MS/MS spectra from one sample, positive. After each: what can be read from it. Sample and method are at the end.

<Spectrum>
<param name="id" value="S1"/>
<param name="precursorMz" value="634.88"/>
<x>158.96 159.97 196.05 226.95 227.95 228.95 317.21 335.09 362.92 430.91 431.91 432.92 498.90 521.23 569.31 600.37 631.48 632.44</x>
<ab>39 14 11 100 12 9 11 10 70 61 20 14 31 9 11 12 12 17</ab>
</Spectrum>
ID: Reads as inorganic or metal-containing ion. Confidence 0.80. RT = 587 s

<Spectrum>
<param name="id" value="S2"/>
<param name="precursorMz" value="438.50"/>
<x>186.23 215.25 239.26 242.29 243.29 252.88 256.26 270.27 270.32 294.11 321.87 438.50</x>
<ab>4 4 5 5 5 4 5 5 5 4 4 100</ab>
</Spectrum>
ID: Tentative composition C30H64N+. This scan alone may not settle the call. RT = 589 s

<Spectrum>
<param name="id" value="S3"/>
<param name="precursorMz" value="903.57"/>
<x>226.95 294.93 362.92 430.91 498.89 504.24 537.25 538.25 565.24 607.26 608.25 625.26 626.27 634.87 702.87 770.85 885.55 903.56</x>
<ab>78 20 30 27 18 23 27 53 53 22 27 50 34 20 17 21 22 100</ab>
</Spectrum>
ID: Tentative composition C55H75N4O7+. Confidence 0.61. RT = 595 s.
Possible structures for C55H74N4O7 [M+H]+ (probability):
C=Cc1c(C)c2cc3nc(c4c5nc(cc6[nH]c(cc1[nH]2)c(C)c6CC)C(C)=C5C(=O)OC4(O)C(=O)OC)C(CCC(=O)OCC=C(C)CCCC(C)CCCC(C)CCCC(C)C)C3C (0.16)
CCC1=C(C)C2=NC1=CC1=C(C)C3=C(O)C(O)(C(=O)OC)C(=C4NC(=CC5=NC(=C2)C(C(C)=O)=C5C)C(C)C4CCC(=O)OCC=C(C)CCCC(C)CCCC(C)CCCC(C)C)C3=N1 (0.06)
something else (0.78)

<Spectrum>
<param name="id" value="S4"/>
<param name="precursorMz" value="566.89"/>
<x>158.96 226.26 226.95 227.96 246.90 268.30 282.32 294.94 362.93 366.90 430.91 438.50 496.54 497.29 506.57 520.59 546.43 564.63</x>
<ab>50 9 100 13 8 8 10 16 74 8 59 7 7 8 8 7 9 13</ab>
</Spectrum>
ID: Reads as inorganic or metal-containing ion. Confidence 0.80. RT = 604 s

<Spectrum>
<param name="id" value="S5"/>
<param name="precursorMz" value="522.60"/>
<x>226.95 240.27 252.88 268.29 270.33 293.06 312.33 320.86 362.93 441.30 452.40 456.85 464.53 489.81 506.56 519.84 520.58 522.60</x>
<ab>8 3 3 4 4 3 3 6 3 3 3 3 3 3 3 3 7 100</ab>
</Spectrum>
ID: Tentative composition C36H76N+. This scan alone may not settle the call. RT = 604 s

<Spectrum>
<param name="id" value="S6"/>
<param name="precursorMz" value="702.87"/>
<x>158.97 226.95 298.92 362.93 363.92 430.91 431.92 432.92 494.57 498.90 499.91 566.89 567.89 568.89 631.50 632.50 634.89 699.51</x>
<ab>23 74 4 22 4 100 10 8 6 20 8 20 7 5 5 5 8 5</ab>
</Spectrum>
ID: Probably not a sample metabolite as such: salt cluster ion, C10H6O16F6Na9+. Confidence 0.91. RT = 610 s

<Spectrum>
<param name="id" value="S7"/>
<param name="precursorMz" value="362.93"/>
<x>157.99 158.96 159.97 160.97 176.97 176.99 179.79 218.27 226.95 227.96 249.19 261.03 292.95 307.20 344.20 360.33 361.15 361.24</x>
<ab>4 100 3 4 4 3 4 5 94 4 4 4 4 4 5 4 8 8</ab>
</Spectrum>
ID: Reads as inorganic or metal-containing ion. Confidence 0.80. RT = 614 s

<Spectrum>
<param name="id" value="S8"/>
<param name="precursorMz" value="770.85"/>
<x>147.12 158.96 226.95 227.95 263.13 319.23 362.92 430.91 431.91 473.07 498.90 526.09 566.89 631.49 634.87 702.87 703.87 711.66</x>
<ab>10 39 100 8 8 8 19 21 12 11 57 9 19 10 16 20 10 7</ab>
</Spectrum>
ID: Probably not a sample metabolite as such: salt cluster ion, C11H7O18F6Na10+. This scan alone may not settle the call. Confidence 0.88. RT = 614 s

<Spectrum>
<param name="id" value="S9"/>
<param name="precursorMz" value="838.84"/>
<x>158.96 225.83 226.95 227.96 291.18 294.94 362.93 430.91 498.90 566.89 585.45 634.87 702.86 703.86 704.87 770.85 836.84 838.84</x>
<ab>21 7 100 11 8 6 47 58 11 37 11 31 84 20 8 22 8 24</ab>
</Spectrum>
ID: Probably not a sample metabolite as such: salt cluster ion, C12H8O20F6Na11+. Confidence 0.77. RT = 616 s

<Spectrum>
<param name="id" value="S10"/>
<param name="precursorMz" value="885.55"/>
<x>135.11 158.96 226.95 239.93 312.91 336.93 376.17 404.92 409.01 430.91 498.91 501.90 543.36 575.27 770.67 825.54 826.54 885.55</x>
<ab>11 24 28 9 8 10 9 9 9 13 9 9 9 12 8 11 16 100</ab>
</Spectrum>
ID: Tentative composition C55H73N4O6+. Another ion of the same compound would help confirm this. RT = 622 s

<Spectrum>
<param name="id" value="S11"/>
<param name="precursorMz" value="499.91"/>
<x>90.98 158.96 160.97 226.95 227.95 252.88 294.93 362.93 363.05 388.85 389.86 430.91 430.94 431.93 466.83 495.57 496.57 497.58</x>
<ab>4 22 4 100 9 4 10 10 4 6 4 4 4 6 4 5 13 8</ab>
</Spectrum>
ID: Reads as inorganic or metal-containing ion. Confidence 0.80. RT = 623 s

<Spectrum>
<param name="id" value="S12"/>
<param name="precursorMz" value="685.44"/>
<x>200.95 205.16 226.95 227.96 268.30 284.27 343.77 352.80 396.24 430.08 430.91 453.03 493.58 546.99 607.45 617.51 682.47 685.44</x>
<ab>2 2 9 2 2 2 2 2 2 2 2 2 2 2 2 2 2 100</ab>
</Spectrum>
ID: Composition C42H63NaO4P+; not identified further. Another ion of the same compound would help confirm this. RT = 623 s

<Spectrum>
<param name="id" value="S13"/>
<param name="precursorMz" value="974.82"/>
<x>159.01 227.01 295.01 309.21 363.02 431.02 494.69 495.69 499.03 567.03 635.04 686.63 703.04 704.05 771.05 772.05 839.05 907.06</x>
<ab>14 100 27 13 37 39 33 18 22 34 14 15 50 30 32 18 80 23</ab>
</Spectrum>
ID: Tentative composition C63H108NO6+. RT = 631 s

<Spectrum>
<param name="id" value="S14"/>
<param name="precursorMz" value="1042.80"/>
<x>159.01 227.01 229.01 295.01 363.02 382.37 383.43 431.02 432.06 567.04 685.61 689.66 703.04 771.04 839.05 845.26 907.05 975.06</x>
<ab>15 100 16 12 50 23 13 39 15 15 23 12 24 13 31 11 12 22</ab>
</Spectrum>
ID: Tentative composition C64H109NNaO8+. Another ion of the same compound would help confirm this. RT = 631 s

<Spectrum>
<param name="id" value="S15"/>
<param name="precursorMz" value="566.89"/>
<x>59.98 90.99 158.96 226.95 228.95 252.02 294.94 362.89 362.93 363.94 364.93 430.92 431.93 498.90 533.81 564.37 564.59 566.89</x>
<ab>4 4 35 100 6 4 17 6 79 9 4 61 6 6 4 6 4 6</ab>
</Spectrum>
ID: Reads as inorganic or metal-containing ion. Confidence 0.80. RT = 634 s

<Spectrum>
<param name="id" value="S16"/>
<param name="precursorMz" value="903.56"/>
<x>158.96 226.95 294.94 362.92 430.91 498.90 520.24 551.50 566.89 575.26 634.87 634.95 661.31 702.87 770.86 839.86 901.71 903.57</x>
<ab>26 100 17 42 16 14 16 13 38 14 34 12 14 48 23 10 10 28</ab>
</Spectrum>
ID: Tentative composition C55H75N4O7+. This scan alone may not settle the call. RT = 634 s

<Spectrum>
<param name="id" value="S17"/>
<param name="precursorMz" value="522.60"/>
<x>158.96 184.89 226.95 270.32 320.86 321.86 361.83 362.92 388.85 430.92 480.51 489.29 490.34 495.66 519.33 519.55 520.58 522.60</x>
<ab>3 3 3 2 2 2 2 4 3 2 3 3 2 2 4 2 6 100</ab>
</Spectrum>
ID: Tentative composition C36H76N+. This scan alone may not settle the call. RT = 637 s

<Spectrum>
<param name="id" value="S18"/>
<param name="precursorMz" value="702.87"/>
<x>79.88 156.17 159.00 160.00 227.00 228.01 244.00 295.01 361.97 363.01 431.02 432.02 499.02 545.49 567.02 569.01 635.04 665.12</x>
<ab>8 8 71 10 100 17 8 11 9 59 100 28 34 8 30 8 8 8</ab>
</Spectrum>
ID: Probably not a sample metabolite as such: salt cluster ion, C10H6O16F6Na9+. This scan alone may not settle the call. Confidence 0.89. RT = 641 s

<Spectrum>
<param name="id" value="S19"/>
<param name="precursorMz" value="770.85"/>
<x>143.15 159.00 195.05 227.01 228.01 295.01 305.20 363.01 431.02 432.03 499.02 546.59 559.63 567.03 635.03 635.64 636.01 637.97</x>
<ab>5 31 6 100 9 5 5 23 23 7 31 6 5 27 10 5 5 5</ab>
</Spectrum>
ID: Probably not a sample metabolite as such: salt cluster ion, C11H7O18F6Na10+. This scan alone may not settle the call. Confidence 0.88. RT = 646 s

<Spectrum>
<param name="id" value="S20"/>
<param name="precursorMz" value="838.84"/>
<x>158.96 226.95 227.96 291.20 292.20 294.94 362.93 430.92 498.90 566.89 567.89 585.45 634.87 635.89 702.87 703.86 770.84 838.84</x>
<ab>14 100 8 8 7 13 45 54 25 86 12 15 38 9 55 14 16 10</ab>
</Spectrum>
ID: Probably not a sample metabolite as such: salt cluster ion, C12H8O20F6Na11+. This scan alone may not settle the call. Confidence 0.91. RT = 647 s

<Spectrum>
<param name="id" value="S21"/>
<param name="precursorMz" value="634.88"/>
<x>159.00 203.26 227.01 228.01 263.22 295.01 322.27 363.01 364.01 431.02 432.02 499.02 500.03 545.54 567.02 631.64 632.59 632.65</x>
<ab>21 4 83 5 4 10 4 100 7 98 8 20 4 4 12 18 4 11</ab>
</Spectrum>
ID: Reads as inorganic or metal-containing ion. This scan alone may not settle the call. Confidence 0.69. RT = 650 s

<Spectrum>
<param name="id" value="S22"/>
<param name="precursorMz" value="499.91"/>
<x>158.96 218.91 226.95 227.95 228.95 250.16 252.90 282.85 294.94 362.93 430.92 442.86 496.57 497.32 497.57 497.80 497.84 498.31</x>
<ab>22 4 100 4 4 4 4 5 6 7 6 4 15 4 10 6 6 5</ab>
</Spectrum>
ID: Reads as inorganic or metal-containing ion. Confidence 0.80. RT = 660 s

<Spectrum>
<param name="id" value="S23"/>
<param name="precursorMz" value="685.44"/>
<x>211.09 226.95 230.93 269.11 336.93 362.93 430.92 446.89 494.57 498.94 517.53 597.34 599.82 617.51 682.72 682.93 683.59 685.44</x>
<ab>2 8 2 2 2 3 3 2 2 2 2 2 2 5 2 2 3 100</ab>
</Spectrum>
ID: Composition C42H63NaO4P+; not identified further. Another ion of the same compound would help confirm this. RT = 661 s

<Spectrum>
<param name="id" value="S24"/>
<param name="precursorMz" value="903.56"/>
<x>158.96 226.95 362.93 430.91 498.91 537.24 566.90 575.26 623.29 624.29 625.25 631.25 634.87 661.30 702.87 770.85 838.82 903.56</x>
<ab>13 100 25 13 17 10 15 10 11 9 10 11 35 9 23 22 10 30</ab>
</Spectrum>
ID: Tentative composition C55H75N4O7+. This scan alone may not settle the call. RT = 667 s

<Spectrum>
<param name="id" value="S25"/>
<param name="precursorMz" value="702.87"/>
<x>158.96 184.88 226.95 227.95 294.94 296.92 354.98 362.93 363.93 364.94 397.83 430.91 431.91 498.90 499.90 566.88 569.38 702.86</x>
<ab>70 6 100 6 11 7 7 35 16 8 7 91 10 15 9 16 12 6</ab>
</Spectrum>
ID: Probably not a sample metabolite as such: salt cluster ion, C10H6O16F6Na9+. Confidence 0.91. RT = 673 s

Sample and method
Organism: Cyanobacteria
Mass spectrometer: maXis
Preparation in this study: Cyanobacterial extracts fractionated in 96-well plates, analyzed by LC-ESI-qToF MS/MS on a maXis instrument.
Run details: method: LC-ESI-qToF MS/MS, maXis
Title: Cyanobacteria
